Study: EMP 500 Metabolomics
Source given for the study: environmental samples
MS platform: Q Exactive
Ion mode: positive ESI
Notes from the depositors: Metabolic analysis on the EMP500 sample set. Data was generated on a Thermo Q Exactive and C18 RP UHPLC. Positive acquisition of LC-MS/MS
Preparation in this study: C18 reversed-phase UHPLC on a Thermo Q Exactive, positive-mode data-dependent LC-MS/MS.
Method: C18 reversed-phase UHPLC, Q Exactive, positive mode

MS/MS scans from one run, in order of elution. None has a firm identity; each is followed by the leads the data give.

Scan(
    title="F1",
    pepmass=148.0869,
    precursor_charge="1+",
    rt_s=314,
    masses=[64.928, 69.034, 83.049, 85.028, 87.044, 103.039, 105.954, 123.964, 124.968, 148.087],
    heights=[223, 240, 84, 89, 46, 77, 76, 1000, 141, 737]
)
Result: Tentative composition C8H10N3+. A better scan would help confirm this. Much of the strong signal is not assigned to this ion.

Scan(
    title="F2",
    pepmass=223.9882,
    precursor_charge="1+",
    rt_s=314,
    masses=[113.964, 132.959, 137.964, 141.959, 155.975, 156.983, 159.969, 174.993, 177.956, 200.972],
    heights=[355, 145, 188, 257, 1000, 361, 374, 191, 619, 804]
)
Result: Reads as inorganic or metal-containing ion.

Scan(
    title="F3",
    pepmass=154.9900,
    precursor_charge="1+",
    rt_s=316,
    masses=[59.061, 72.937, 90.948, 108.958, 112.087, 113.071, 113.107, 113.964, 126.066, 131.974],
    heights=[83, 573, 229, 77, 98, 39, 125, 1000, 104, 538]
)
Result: Reads as inorganic or metal-containing ion.

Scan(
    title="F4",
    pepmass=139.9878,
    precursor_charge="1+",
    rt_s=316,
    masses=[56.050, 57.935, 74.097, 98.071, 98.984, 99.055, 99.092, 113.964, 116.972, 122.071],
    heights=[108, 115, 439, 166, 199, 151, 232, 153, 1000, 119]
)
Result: Reads as inorganic or metal-containing ion. A better scan would help confirm this.

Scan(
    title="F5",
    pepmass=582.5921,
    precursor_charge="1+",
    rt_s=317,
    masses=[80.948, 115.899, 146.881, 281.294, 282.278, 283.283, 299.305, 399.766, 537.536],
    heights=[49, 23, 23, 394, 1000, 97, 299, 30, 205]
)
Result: Ion C36H76N3O2+, likely [M+NH4]+ of C36H72N2O2; structure open.
Ranked candidates for C36H72N2O2 [M+NH4]+: 0.58 N-[2-(hexadecanoylamino)ethyl]octadecanamide, CCCCCCCCCCCCCCCCCC(=O)NCCNC(=O)CCCCCCCCCCCCCCC; 0.42 other
Fragment ions: 537.536 C34H69N2O2+ (C2H7N lost); 299.305 C18H39N2O+; 282.278 C18H36NO+; 281.294 C18H37N2+

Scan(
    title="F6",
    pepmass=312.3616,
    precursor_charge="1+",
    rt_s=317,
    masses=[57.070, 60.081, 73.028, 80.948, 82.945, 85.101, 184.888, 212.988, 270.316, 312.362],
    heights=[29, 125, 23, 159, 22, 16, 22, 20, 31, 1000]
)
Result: Tentative composition C21H46N+. A better scan would help confirm this.

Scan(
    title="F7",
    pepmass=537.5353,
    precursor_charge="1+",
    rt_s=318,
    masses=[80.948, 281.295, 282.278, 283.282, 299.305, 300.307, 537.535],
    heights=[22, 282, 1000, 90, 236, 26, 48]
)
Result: [M+H]+ of C34H68N2O2; a weak lead is N-[2-(hexadecanoylamino)ethyl]hexadecanamide, CCCCCCCCCCCCCCCC(=O)NCCNC(=O)CCCCCCCCCCCCCCC or something close to it. Likely class: Fatty Acyls.
Ranked candidates for C34H68N2O2 [M+H]+: 0.68 N-[2-(hexadecanoylamino)ethyl]hexadecanamide, CCCCCCCCCCCCCCCC(=O)NCCNC(=O)CCCCCCCCCCCCCCC; 0.32 other
Fragment ions: 537.535 C34H69N2O2+ (precursor); 299.305 C18H39N2O+; 282.278 C18H36NO+; 281.295 C18H37N2+

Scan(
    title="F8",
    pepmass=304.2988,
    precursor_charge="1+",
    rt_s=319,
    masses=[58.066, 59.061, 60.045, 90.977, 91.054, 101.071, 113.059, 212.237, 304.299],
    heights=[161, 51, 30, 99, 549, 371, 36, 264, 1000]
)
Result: [M]+ of C21H38N; probably Benzododecinium, CCCCCCCCCCCC[N+](C)(C)Cc1ccccc1 or a near isomer. Likely class: Benzene and substituted derivatives.
Ranked candidates for C21H38N [M]+: 0.73 Benzododecinium, CCCCCCCCCCCC[N+](C)(C)Cc1ccccc1; 0.27 other
Fragment ions: 304.299 C21H38N+ (precursor); 212.237 C14H30N+ (C7H8 lost); 91.054 C7H7+; 58.066 C3H8N+
